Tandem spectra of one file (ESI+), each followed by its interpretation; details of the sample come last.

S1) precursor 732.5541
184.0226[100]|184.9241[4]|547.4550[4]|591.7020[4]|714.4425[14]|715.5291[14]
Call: Tentative formulas, best first: C40H79NO8P+ 0.88. The first would be C40H78NO8P as [M+H]+. Precursor loses NH3 to 715.5291. Eluted at 28.8 min.

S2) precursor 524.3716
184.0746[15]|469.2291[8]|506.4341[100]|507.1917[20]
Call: Tentative composition C26H55NO7P+. Some main peaks are unassigned, so the spectrum may be mixed. Eluted at 27.6 min.

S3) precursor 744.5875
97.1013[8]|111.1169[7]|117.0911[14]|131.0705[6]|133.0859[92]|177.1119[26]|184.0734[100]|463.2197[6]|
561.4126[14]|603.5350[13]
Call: By mass alone: 131.0705 C6H11O3+, 111.1169 C8H15+, 97.1013 C7H13+. Eluted at 28.0 min.

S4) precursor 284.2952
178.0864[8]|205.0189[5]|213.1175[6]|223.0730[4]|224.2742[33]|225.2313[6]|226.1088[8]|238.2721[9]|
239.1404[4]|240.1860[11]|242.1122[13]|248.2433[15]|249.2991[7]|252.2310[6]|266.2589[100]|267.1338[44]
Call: Tentative composition C18H38NO+. Eluted at 34.8 min.

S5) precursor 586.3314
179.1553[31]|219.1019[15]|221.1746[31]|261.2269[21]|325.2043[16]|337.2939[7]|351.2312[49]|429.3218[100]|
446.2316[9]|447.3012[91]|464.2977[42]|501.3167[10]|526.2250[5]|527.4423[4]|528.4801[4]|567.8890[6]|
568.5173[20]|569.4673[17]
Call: Tentative formulas, best first: C32H48N3O5S+ 0.08. Eluted at 35.9 min.

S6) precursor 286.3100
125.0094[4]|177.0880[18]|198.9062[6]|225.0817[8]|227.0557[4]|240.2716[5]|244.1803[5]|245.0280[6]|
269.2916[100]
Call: Tentative composition C18H40NO+. Eluted at 34.8 min.

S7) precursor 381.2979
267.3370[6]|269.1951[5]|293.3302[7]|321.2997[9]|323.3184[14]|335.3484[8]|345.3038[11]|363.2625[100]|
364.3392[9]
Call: Tentative composition C21H42NaO4+. This ion alone may not settle the call. Eluted at 34.2 min.

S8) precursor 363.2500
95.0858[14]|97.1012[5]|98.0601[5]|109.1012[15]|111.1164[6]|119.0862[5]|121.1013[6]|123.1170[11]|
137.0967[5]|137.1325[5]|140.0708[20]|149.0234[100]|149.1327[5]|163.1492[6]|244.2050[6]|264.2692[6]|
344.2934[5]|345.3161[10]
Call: Tentative composition C20H36NaO4+. Eluted at 28.3 min.

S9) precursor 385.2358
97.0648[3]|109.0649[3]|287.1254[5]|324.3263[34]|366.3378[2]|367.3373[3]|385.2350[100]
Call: C22H34NaO4+; most likely C22H34O4 as [M+Na]+. No structure assigned. Eluted at 29.2 min.

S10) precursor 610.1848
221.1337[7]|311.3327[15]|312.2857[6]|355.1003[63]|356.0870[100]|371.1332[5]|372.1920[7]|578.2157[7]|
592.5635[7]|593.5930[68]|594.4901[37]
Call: Reads as siloxane background ion. A better scan would help confirm this. Eluted at 32.2 min.

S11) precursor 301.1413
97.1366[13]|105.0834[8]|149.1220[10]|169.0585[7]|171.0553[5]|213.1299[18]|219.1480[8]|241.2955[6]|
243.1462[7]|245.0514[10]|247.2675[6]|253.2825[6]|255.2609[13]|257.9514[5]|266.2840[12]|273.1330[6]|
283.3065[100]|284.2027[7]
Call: Ion formula C16H22NaO4+; adduct and structure open. This ion alone may not settle the call. Eluted at 34.3 min.

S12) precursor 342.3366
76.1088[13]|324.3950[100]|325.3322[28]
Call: Tentative composition C21H44NO2+. Some main peaks are unassigned, so the spectrum may be mixed. Eluted at 31.6 min.

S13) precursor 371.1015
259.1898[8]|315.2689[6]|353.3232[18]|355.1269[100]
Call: Reads as siloxane background ion. A better scan would help confirm this. Eluted at 27.3 min.

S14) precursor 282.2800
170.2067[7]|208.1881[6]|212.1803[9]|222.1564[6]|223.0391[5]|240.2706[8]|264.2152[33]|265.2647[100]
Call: Tentative composition C18H36NO+. This ion alone may not settle the call. Some main peaks are unassigned, so the spectrum may be mixed. Eluted at 32.3 min.

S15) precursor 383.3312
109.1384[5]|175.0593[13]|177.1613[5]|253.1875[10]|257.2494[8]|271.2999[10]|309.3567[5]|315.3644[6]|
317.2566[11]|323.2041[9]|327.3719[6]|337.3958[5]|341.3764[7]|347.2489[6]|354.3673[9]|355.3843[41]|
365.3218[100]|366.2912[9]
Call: C27H43O+; most likely C27H42O as [M+H]+. No structure assigned. Class: Steroids and steroid derivatives. Eluted at 31.5 min.
Structure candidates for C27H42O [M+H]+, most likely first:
  7-dehydrodesmosterol, CC(C)=CCCC(C)C1CCC2C3=CC=C4CC(O)CCC4(C)C3CCC21C 0.47
  CC(C)CCCC(C)C1CCC2C3=CC=C4CC(O)CCC4(C)C3=CCC21C 0.04
  none of these 0.49
Peak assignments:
  365.3218 = C27H41+ loss of H2O

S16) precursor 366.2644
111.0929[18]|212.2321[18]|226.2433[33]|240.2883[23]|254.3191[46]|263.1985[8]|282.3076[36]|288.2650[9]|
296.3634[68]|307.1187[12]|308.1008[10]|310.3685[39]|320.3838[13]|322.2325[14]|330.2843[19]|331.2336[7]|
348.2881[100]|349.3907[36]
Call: Tentative composition C21H36NO4+. A better scan would help confirm this. Eluted at 31.6 min.

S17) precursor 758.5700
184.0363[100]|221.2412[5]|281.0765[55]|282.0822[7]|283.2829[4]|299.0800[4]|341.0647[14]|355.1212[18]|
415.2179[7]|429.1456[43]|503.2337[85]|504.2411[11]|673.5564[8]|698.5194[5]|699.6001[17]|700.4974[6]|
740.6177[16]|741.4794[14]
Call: Tentative composition C42H81NO8P+. Eluted at 27.7 min.

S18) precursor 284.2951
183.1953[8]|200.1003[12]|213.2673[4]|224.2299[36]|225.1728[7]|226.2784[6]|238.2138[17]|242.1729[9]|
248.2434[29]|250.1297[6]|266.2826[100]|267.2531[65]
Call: Ion formula C18H38NO+; adduct and structure open. Eluted at 32.7 min.

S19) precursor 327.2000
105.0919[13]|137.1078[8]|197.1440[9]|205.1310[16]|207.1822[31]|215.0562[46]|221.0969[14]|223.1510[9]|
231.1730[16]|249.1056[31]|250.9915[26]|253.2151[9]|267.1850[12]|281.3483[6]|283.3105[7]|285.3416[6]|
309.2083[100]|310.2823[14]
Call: By mass alone: 105.0919 C5H13O2+. Eluted at 31.2 min.

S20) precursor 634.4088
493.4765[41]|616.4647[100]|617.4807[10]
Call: Tentative composition C32H61NO9P+. A better scan would help confirm this. Some main peaks are unassigned, so the spectrum may be mixed. Eluted at 25.6 min.

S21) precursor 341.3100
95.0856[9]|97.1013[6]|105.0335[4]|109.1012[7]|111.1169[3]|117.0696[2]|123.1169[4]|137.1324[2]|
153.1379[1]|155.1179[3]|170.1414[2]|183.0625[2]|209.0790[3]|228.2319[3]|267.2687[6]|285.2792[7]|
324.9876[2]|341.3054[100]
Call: By mass alone: 137.1324 C10H17+, 123.1169 C9H15+, 117.0696 C9H9+, 111.1169 C8H15+, 109.1012 C8H13+, 97.1013 C7H13+, 95.0856 C7H11+. Eluted at 32.4 min.

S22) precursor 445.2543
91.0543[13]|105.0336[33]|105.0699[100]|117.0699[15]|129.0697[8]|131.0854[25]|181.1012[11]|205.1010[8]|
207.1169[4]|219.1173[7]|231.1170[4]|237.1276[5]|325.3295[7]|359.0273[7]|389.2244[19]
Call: Tentative formulas, best first: C21H37N2O8+ 0.29. By mass alone: 131.0854 C10H11+, 129.0697 C10H9+, 117.0699 C9H9+, 105.0699 C8H9+, 91.0543 C7H7+. Eluted at 27.7 min.

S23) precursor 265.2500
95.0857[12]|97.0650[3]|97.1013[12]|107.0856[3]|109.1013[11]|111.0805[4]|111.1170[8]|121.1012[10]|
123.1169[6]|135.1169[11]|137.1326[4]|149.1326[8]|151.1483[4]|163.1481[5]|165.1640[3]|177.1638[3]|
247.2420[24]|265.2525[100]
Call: Unassigned. Eluted at 28.0 min.

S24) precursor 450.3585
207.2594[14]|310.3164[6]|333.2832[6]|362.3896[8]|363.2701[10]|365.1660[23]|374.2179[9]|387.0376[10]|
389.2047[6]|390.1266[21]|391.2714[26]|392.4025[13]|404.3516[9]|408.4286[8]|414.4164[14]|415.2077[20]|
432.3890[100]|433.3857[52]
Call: Tentative composition C27H48NO4+. Some main peaks are unassigned, so the spectrum may be mixed. Eluted at 30.1 min.

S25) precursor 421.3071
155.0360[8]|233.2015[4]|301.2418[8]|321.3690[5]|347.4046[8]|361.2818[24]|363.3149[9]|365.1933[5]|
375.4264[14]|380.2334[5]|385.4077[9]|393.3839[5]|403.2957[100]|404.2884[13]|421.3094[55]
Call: Tentative formulas, best first: C24H41N2O4+ 0.48. Precursor loses H2O to 403.2957. Eluted at 28.8 min.

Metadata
Species: Homo sapiens
Acquired on: LTQ Orbitrap Velos
Study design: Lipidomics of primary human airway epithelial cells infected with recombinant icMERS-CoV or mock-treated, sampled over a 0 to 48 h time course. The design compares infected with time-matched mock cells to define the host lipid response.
Run details: method: lipidomics, positive mode, LC-MS/MS, LTQ Orbitrap Velos; material: primary human airway epithelial cells; treatment: icMERS-CoV infection; extract: MPLEx chloroform/methanol, lipid phase; time: 12 h
Data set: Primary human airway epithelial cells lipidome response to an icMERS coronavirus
